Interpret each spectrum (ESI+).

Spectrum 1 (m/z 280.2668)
95.087=16 [C7H11+]; 97.102=7 [C7H13+]; 109.102=16 [C8H13+]; 121.103=8 [C9H13+]; 123.118=12 [C9H15+]; 133.103=8 [C10H13+]; 135.118=8 [C10H15+]; 147.118=7 [C11H15+]; 149.134=8 [C11H17+]; 165.165=8 [C12H21+]; 179.181=7 [C13H23+]; 245.229=54 [C18H29+ (H2O + NH3 lost)]; 263.240=73 [C18H31O+ (NH3 lost)]; 280.267=100 [C18H34NO+ (precursor)]
Assignment: Tentative composition C18H34NO+. Retention time: 13.4 min.

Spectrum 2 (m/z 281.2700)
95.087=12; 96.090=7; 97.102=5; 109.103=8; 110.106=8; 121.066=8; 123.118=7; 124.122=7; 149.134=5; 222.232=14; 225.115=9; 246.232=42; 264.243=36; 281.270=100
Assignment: The ion is C18H34NO+. What was isolated is the M+1 isotope of that ion. Retention time: 12.9 min.

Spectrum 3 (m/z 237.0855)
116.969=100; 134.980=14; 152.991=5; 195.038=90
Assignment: Reads as calcium adduct ion (CaC8H21O3S+). Retention time: 12.7 min.

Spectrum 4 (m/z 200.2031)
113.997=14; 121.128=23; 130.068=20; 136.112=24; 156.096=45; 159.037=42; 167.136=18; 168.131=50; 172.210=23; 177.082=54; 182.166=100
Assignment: Tentative composition C12H26NO+. This scan alone may not settle the call. Some main peaks are unassigned, so the spectrum may be mixed. Retention time: 12.2 min.

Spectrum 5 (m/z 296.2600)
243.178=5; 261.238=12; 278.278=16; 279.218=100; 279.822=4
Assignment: Tentative composition C18H34NO2+. Retention time: 12.7 min.

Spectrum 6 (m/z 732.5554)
99.082=6 [C6H11O+]; 115.077=16 [C6H11O2+]; 117.092=100 [C6H13O2+]; 175.135=35 [C9H19O3+]; 184.075=14; 233.177=8 [C12H25O4+]
Assignment: Likely PPG (12), CC(O)COC(C)COC(C)COC(C)COC(C)COC(C)COC(C)COC(C)COC(C)COC(C)COC(C)COC(C)CO (C36H74O13, [M+NH4]+). Class: Organooxygen compounds. Retention time: 11.7 min.
Possible structures for C36H74O13 [M+NH4]+ (probability): PPG (12), CC(O)COC(C)COC(C)COC(C)COC(C)COC(C)COC(C)COC(C)COC(C)COC(C)COC(C)COC(C)CO: 0.88; not listed: 0.12

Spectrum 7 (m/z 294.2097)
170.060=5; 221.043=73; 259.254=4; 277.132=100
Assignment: Tentative composition C17H28NO3+. This scan alone may not settle the call. Some main peaks are unassigned, so the spectrum may be mixed. Retention time: 12.9 min.

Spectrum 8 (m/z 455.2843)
111.082=16 [C7H11O+]; 139.077=27 [C8H11O2+]; 147.082=12 [C10H11O+]; 187.150=11 [C14H19+]; 193.124=20 [C12H17O2+]; 201.130=8 [C14H17O+]; 207.140=14 [C13H19O2+]; 235.135=16 [C14H19O3+]; 340.243=11; 368.239=32; 391.267=14 [C27H35O2+ (CH2O2 + H2O lost)]; 409.278=77 [C27H37O3+ (CH2O2 lost)]; 437.275=8 [C28H37O4+ (H2O lost)]; 455.284=100 [C28H39O5+ (precursor)]
Assignment: Tentative composition C28H39O5+. Retention time: 11.8 min.

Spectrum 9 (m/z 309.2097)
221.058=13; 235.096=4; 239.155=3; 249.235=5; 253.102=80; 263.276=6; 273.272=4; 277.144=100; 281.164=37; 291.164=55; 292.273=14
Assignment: The ion is C18H29O4+. This scan alone may not settle the call. Some main peaks are unassigned, so the spectrum may be mixed. Retention time: 11.1 min.

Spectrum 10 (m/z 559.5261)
280.230=7 [C17H30NO2+]; 402.353=6; 416.425=16 [C29H54N+]; 430.398=9; 507.579=5; 524.515=40; 525.454=7; 541.383=5; 542.521=100
Assignment: Tentative composition C36H67N2O2+. This scan alone may not settle the call. Retention time: 14.0 min.

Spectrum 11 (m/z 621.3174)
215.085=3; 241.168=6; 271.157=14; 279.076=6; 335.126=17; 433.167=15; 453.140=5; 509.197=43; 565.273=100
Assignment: The ion is C33H51O7P2+. This scan alone may not settle the call. Retention time: 14.8 min.

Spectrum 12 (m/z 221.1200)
165.057=29 [C9H9O3+ (C4H8 lost)]; 179.109=17 [C11H15O2+ (C2H2O lost)]; 193.124=1 [C12H17O2+ (CO lost)]; 203.109=2 [C13H15O2+ (H2O lost)]; 221.120=100 [C13H17O3+ (precursor)]
Assignment: Ion C13H17O3+, likely [M+H]+ of C13H16O3; structure open. Retention time: 12.8 min.

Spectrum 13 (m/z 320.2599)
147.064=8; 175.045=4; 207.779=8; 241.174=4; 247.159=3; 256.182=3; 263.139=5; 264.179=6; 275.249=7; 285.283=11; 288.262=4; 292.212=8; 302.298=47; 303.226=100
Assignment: Tentative composition C20H34NO2+. This scan alone may not settle the call. Retention time: 13.3 min.

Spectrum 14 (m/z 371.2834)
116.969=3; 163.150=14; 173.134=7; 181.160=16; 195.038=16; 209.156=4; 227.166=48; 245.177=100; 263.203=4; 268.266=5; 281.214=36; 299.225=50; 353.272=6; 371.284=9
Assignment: Formula candidates: C21H39O5+ (84% of fragment height). Top candidate: [M+H]+ of C21H38O5. Assuming C21H39O5+: peaks explained: 353.272 C21H37O4+, 299.225 C17H31O4+, 281.214 C17H29O3+, 245.177 C13H25O4+, 227.166 C13H23O3+, 181.160 C12H21O+, 173.134 C13H17+, 163.150 C12H19+. Retention time: 11.8 min.

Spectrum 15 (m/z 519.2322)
165.033=36 [C5H10O4P+]; 231.080=4; 339.043=18 [C11H17O8P2+]; 353.191=4; 395.106=100 [C15H25O8P2+]; 451.169=47 [C19H33O8P2+ (C5H8 lost)]
Assignment: Tentative composition C24H41O8P2+. Retention time: 12.3 min.
Possible structures for C24H40O8P2 [M+H]+ (probability): CC1(C)COP(=O)(Oc2cc(C(C)(C)C)c(OP3(=O)OCC(C)(C)CO3)cc2C(C)(C)C)OC1 (in silico): 0.15; not listed: 0.85

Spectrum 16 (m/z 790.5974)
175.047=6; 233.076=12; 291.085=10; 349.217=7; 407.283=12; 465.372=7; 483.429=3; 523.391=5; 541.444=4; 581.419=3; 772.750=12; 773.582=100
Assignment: The ion is C39H84NO14+. This scan alone may not settle the call. Retention time: 14.2 min.

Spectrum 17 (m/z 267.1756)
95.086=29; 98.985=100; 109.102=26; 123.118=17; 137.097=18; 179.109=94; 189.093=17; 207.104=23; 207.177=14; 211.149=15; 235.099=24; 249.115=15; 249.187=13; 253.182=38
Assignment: Not annotated. Retention time: 13.6 min.

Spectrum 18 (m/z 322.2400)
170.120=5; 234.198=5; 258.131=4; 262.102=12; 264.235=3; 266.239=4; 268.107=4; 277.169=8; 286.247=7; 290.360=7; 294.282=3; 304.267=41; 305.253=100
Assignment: Tentative composition C19H32NO3+. This scan alone may not settle the call. Some main peaks are unassigned, so the spectrum may be mixed. Retention time: 12.8 min.

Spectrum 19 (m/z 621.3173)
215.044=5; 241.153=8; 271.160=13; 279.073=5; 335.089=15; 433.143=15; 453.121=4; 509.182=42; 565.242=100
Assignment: The ion is C33H51O7P2+. This scan alone may not settle the call. Retention time: 11.1 min.

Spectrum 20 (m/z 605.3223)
158.998=6 [C2H9O4P2+]; 215.074=10 [C13H11O3+]; 223.031=7; 241.041=11; 243.158=5; 271.158=39; 279.052=41; 297.077=17; 335.122=100 [C14H25O5P2+]; 353.128=4 [C14H27O6P2+]; 399.235=4; 437.082=4; 493.157=23; 549.255=64 [C29H43O6P2+ (C4H8 lost)]
Assignment: Likely Bis (2,4-di-tert-butylphenyl) pentaerythritol diphosphite, CC(C)(C)c1ccc(OP2OCC3(CO2)COP(Oc2ccc(C(C)(C)C)cc2C(C)(C)C)OC3)c(C(C)(C)C)c1 (C33H50O6P2, [M+H]+). This scan alone may not settle the call. Retention time: 11.9 min.
Possible structures for C33H50O6P2 [M+H]+ (probability): Bis (2,4-di-tert-butylphenyl) pentaerythritol diphosphite, CC(C)(C)c1ccc(OP2OCC3(CO2)COP(Oc2ccc(C(C)(C)C)cc2C(C)(C)C)OC3)c(C(C)(C)C)c1: 0.73; not listed: 0.27

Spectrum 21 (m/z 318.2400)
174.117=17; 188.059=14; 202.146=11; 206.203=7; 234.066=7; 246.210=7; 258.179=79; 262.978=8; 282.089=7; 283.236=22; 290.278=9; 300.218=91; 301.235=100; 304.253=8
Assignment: Tentative composition C18H33NNaO2+. Another ion of the same compound would help confirm this. Retention time: 12.7 min.

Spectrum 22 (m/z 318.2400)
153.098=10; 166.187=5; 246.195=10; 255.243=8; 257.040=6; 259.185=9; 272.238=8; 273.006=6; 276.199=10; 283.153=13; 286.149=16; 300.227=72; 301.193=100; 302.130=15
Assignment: The ion is C18H33NNaO2+. Another ion of the same compound would help confirm this. Retention time: 13.7 min.

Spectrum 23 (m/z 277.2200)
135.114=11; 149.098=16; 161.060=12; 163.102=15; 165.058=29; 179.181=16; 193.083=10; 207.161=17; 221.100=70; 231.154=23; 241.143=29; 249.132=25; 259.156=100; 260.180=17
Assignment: Tentative composition C18H29O2+. This scan alone may not settle the call. Some main peaks are unassigned, so the spectrum may be mixed. Retention time: 12.3 min.

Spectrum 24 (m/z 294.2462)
99.082=13 [C6H11O+]; 135.118=8 [C10H15+]; 151.113=21 [C10H15O+]; 161.134=12 [C12H17+]; 163.113=7 [C11H15O+]; 170.119=7 [C9H16NO2+]; 179.145=19 [C12H19O+]; 196.172=12 [C12H22NO+ (C6H10O lost)]; 231.213=7 [C17H27+ (CH5NO2 lost)]; 241.198=10 [C18H25+ (2 H2O + NH3 lost)]; 249.224=7 [C17H29O+ (CH3NO lost)]; 259.208=22 [C18H27O+ (H2O + NH3 lost)]; 277.219=100 [C18H29O2+ (NH3 lost)]; 294.246=38 [C18H32NO2+ (precursor)]
Assignment: Tentative composition C18H32NO2+. Retention time: 11.8 min.

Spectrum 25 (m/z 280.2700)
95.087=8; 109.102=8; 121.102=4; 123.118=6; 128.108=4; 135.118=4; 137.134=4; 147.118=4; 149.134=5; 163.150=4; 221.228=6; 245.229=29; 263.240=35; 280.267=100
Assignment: Unknown. Retention time: 11.8 min.

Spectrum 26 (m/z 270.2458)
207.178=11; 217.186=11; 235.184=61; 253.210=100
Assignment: Tentative composition C16H32NO2+. Some main peaks are unassigned, so the spectrum may be mixed. Retention time: 12.9 min.

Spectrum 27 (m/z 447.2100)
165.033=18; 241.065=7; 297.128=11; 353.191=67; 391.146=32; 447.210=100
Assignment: Mass differences fit C4H8 to 391.146. Formula candidates: C22H31N4O4S+ (100% of fragment height). Retention time: 11.7 min.

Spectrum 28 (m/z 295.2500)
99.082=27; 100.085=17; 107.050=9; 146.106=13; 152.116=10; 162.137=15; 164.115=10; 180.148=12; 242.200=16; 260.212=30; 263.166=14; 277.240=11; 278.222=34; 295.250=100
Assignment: Mass differences fit NH3 to 278.222, H2O to 277.240, H2O + NH3 to 260.212. Retention time: 11.6 min.

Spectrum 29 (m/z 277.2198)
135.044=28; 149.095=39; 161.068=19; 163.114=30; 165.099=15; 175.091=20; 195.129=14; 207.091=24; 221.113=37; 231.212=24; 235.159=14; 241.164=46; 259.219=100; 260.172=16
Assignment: Tentative composition C18H29O2+. Another ion of the same compound would help confirm this. Some main peaks are unassigned, so the spectrum may be mixed. Retention time: 13.3 min.

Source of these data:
Sample origin: Mus musculus
Mass spectrometer: LTQ Orbitrap Velos
Study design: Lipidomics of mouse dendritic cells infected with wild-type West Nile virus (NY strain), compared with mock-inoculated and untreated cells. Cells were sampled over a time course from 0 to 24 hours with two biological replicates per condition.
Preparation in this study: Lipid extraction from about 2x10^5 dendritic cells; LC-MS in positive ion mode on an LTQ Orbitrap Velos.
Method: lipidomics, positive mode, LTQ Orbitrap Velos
Time: 4 h
Treatment: West Nile virus wild type (WNV-NY)
Material: dendritic cells
Dataset: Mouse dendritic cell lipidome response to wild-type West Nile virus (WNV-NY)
